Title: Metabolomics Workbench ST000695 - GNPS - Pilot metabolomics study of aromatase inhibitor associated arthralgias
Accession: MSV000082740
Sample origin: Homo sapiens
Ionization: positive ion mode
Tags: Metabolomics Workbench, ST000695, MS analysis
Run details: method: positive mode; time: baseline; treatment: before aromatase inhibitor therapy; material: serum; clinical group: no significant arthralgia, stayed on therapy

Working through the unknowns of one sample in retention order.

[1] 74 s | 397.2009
(91.0556, 2) (101.0247, 5) [C4H5O3+] (105.0713, 3) (107.0866, 16) [C8H11+] (111.0473, 2) (119.0865, 23) [C9H11+] (129.0560, 4) [C6H9O3+] (133.0659, 18) [C9H9O+] (133.1007, 4) [C10H13+] (135.0811, 37) [C9H11O+] (145.1010, 4) [C11H13+] (149.0982, 6) (156.0930, 2) (157.1027, 5) (161.0978, 3) (171.1185, 5) (173.0979, 2) (199.1144, 8) (207.1030, 36) [C12H15O3+] (217.1260, 3) (263.1295, 34) [C15H19O4+] (397.2035, 100) [C24H29O5+ precursor]
Which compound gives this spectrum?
Best ion formula, uncertain: C24H29O5+.
Candidates for C24H30O6 [M+H-H2O]+, with the chance of each: Dimethyldibenzylidene sorbitol, Cc1ccc(C2OC3COC(c4ccc(C)c(C)c4)OC3C(C(O)CO)O2)cc1C 10%; Cc1cc(C)cc(C2OC3COC(c4cc(C)cc(C)c4)OC3C(C(O)CO)O2)c1 3%; not listed 87%

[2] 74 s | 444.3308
(83.0888, 2) (89.0693, 2) (101.1031, 5) (119.0886, 5) (133.0855, 7) (135.0832, 3) (147.0771, 2) (165.0866, 2) (177.1294, 3) (199.0764, 11) [C13H11O2+] (209.1213, 3) (221.1451, 3) (233.1912, 3) (265.1308, 6) (277.2094, 4) (299.1602, 8) (299.1832, 2) (315.1802, 50) [C16H27O6+] (399.2066, 12) (399.2529, 75) (427.3077, 52) [C24H43O6+] (444.3352, 100) [C24H46NO6+ precursor]
Best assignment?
Composition C24H46NO6+; not identified further. This scan alone may not settle the call.

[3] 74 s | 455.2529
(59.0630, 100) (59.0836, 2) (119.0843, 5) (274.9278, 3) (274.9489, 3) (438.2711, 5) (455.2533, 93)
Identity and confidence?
Best ion formula, uncertain: C26H35N2O5+. This ion alone may not settle the call.

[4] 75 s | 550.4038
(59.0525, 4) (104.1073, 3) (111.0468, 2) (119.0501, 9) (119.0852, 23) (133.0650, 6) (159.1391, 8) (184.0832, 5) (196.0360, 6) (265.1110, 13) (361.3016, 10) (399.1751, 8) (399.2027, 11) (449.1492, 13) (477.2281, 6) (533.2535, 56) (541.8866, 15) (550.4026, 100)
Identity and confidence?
Low-mass fragments fit 159.1391 C9H19O2+, 119.0852 C9H11+. Formula: undetermined. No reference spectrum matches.

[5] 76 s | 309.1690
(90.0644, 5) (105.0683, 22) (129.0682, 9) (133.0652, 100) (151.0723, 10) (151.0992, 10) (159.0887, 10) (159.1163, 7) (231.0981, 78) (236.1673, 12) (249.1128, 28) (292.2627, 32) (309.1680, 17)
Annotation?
Best ion formula, uncertain: C17H25O5+. This scan alone may not settle the call.

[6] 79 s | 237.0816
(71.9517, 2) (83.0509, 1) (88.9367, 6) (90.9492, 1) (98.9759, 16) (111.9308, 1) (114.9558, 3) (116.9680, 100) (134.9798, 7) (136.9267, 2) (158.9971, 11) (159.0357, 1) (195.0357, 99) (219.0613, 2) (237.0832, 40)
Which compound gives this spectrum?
Probably not a sample metabolite as such: calcium adduct ion, CaC8H21O3S+.

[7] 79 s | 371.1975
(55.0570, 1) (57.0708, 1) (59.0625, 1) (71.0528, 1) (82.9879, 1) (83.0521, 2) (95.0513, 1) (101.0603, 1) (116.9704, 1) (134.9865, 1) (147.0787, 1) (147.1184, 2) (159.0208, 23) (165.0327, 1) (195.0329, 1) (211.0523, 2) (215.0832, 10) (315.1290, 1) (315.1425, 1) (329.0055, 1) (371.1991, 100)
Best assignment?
Likely metal adduct ion.

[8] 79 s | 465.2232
(129.0085, 1) (133.0647, 1) (161.0323, 1) (195.0395, 1) (233.1159, 3) [C12H18NaO3+] (392.1150, 6) (405.1676, 43) [C23H26NaO5+] (405.2220, 2) (429.3458, 2) (447.3458, 2) (448.1742, 9) (465.2254, 100) [C26H34NaO6+ precursor]
Which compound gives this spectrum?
Best ion formula, uncertain: C26H34NaO6+. This scan alone may not settle the call.

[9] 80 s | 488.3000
(99.0470, 3) (107.0898, 3) (119.0872, 12) (129.0550, 2) (133.0651, 60) [C9H9O+] (135.0814, 11) [C9H11O+] (141.0965, 6) (151.0779, 2) (177.1240, 5) (231.1029, 24) [C14H15O3+] (233.1142, 2) (233.1246, 6) (249.1109, 100) (281.1347, 3) (291.1603, 19) [C17H23O4+] (309.1700, 30) [C17H25O5+] (391.3298, 7) (415.2107, 15) [C24H31O6+] (425.2399, 6) (471.2739, 21) [C28H39O6+] (471.3150, 8) (488.3029, 94) [C28H42NO6+ precursor]
What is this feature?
Best ion formula, uncertain: C28H42NO6+.

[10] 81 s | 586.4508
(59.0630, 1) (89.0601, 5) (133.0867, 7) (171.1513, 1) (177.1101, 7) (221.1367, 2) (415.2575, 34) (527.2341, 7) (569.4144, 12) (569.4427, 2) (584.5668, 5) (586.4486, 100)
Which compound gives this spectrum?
Low-mass fragments fit 133.0867 C6H13O3+, 89.0601 C4H9O2+. Possible markers: 133.0867 (polyethylene glycol unit). Formula: undetermined. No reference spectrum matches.

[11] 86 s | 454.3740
(71.0873, 1) (89.0610, 9) [C4H9O2+] (101.0603, 3) [C5H9O2+] (104.1074, 1) (133.0867, 14) [C6H13O3+] (149.0251, 3) (177.1129, 7) [C8H17O4+] (195.1229, 1) (221.1378, 1) (239.1494, 2) (243.2272, 1) (275.1960, 1) (283.1757, 63) [C12H27O7+] (401.3022, 2) (419.2522, 1) (419.3095, 2) (437.2553, 2) (437.3463, 41) [C23H49O7+] (454.3741, 100) [C23H52NO7+ precursor]
Identity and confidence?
Tentatively CCCCCCCCCCCOCCOCCOCCOCCOCCOCCO or a related isomer (C23H48O7, [M+NH4]+). Likely class: Organooxygen compounds.
Candidates for C23H48O7 [M+NH4]+, with the chance of each: CCCCCCCCCCCOCCOCCOCCOCCOCCOCCO 39%; CCCCCCCCCC(C)OCCOCCOCCOCCOCCOCCO (in silico) 3%; not listed 58%

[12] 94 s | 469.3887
(59.0637, 4) (195.0341, 4) (263.2387, 2) (275.2809, 2) (283.1731, 3) (291.2308, 13) (307.2610, 3) (309.2406, 3) (327.2591, 2) (331.3336, 2) (349.1669, 20) (349.3481, 7) [C24H45O+] (367.1760, 5) (367.3576, 10) [C24H47O2+] (391.3527, 2) (397.3474, 9) [C28H45O+] (405.3756, 5) [C27H49O2+] (415.3581, 68) [C28H47O2+] (433.3677, 76) [C28H49O3+] (451.3785, 13) [C28H51O4+] (452.3639, 2) (469.3890, 100) [C28H53O5+ precursor]
What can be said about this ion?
C28H53O5+; most likely C28H52O5 as [M+H]+. No structure assigned.

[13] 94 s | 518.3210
(86.0973, 1) (104.1085, 2) (146.9825, 6) [C2H5NaO4P+] (257.2483, 1) (313.2742, 11) [C19H37O3+] (459.2492, 39) [C21H41NaO7P+] (518.3231, 100) [C24H50NNaO7P+ precursor]
Which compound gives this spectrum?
Tentatively the lipid LPC 16:0 (C24H50NO7P, [M+Na]+).

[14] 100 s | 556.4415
(89.0603, 6) [C4H9O2+] (133.0857, 12) [C6H13O3+] (177.1116, 6) [C8H17O4+] (184.0738, 1) (185.0763, 1) (221.1381, 2) (265.1623, 1) (283.1777, 2) (309.1874, 1) (327.2003, 2) [C14H31O8+] (353.2184, 1) (370.0392, 1) (371.2276, 43) [C16H35O9+] (480.3287, 1) (497.3394, 2) (498.3412, 12) (503.4068, 1) (521.4220, 2) (526.3047, 1) (539.4160, 6) [C28H59O9+] (556.4417, 100) [C28H62NO9+ precursor]
What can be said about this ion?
Tentatively Octaethylene glycol monododecyl ether, CCCCCCCCCCCCOCCOCCOCCOCCOCCOCCOCCOCCO or a related isomer (C28H58O9, [M+NH4]+). Likely class: Organooxygen compounds.
Candidates for C28H58O9 [M+NH4]+, with the chance of each: Octaethylene glycol monododecyl ether, CCCCCCCCCCCCOCCOCCOCCOCCOCCOCCOCCOCCO 59%; CCCCCCCCCCC(C)OCCOCCOCCOCCOCCOCCOCCOCCO (in silico) 3%; not listed 38%

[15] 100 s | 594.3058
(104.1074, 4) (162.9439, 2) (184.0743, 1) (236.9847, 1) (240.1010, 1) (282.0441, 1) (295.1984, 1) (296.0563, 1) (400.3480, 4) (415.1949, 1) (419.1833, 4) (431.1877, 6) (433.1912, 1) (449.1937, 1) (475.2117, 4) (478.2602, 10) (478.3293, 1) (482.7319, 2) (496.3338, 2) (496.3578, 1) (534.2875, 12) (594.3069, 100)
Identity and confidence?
Mass differences fit C2H4O2 to 534.2875, H3PO4 to 496.3338. Low-mass fragments fit 104.1074 C5H14NO+. Possible markers: 104.1074 (choline). Formula: undetermined. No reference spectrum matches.

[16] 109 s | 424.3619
(89.0617, 16) (133.0872, 24) (151.0979, 3) (177.1134, 6) (195.1239, 3) (239.1506, 100) [C10H23O6+] (407.3384, 45) [C22H47O6+] (424.3643, 63) [C22H50NO6+ precursor]
Annotation?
Likely Laureth-5, CCCCCCCCCCCCOCCOCCOCCOCCOCCO or a close isomer (C22H46O6, [M+NH4]+). Likely class: Organooxygen compounds.
Candidates for C22H46O6 [M+NH4]+, with the chance of each: Laureth-5, CCCCCCCCCCCCOCCOCCOCCOCCOCCO 78%; CCCCCCCCCCC(C)OCCOCCOCCOCCOCCO 4%; not listed 18%

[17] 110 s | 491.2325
(59.0612, 3) (82.9904, 2) (117.0111, 5) (135.0232, 2) (147.0193, 3) (149.0890, 1) (159.0231, 2) (165.0332, 13) (183.0435, 28) [C12H7O2+] (195.0433, 3) (215.0815, 4) (229.0046, 55) (361.0953, 7) [C15H23O6P2+] (379.1119, 9) (417.1557, 6) (435.1700, 100) [C19H33O7P2+] (456.3533, 6)
Identity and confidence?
Best ion formula, uncertain: C23H41O7P2+. Likely class: Benzene and substituted derivatives.

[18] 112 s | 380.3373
(89.0613, 19) (107.0708, 1) (133.0864, 19) (151.0973, 4) (177.1132, 5) (195.1236, 100) [C8H19O5+] (320.2002, 3) (363.3120, 61) [C20H43O5+] (380.3397, 29) [C20H46NO5+ precursor]
Which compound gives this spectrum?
Likely 3,6,9,12-Tetraoxatetracosan-1-ol, CCCCCCCCCCCCOCCOCCOCCOCCO or a close isomer (C20H42O5, [M+NH4]+). Likely class: Organooxygen compounds.
Candidates for C20H42O5 [M+NH4]+, with the chance of each: 3,6,9,12-Tetraoxatetracosan-1-ol, CCCCCCCCCCCCOCCOCCOCCOCCO 79%; 2-[2-[2-[2-(3-methylundecoxy)ethoxy]ethoxy]ethoxy]ethanol, CCCCCCCCC(C)CCOCCOCCOCCOCCO 4%; not listed 17%

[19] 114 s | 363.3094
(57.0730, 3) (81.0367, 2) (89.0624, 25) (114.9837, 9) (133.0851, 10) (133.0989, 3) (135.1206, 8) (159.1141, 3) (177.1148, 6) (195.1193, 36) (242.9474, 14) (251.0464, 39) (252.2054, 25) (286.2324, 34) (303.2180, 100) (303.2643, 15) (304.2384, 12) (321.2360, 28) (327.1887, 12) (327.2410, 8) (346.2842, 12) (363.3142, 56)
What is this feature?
Best ion formula, uncertain: C20H43O5+. This scan alone may not settle the call. Some main peaks are unassigned, so the spectrum may be mixed.

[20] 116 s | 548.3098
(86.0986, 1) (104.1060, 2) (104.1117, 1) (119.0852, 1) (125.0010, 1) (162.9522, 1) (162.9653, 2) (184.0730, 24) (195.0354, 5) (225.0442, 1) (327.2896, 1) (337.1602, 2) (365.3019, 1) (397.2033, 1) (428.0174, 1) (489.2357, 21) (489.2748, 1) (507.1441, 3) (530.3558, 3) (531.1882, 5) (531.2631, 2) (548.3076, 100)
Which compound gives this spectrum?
Mass differences fit C3H9N to 489.2357. Low-mass fragments fit 119.0852 C9H11+. Formula: undetermined. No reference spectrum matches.

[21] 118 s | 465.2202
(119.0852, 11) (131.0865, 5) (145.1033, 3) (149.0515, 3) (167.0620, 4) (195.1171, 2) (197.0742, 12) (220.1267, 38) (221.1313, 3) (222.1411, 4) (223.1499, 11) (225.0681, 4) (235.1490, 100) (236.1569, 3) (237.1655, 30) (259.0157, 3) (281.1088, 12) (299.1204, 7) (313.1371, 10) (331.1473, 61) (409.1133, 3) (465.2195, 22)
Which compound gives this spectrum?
Low-mass fragments fit 131.0865 C10H11+, 119.0852 C9H11+. Formula: undetermined. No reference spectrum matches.

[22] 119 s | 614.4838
(89.0613, 5) (133.0866, 11) [C6H13O3+] (177.1127, 6) [C8H17O4+] (221.1389, 2) [C10H21O5+] (265.1650, 1) (283.1755, 1) (309.1909, 1) (327.2007, 2) (371.2280, 2) [C16H35O9+] (397.2450, 1) (415.2542, 46) [C18H39O10+] (597.4547, 6) [C31H65O10+] (612.5137, 1) (614.4819, 100) [C31H68NO10+ precursor]
Annotation?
C31H68NO10+; most likely C31H64O10 as [M+NH4]+. No structure assigned.
Candidates for C31H64O10 [M+NH4]+, with the chance of each: CCCCCCCCCCCCCOCCOCCOCCOCCOCCOCCOCCOCCOCCO 5%; CCCCCCCC(CCCCC)OCCOCCOCCOCCOCCOCCOCCOCCOCCO 5%; CCCCCCCCCCCC(C)OCCOCCOCCOCCOCCOCCOCCOCCOCCO (in silico) 3%; not listed 87%
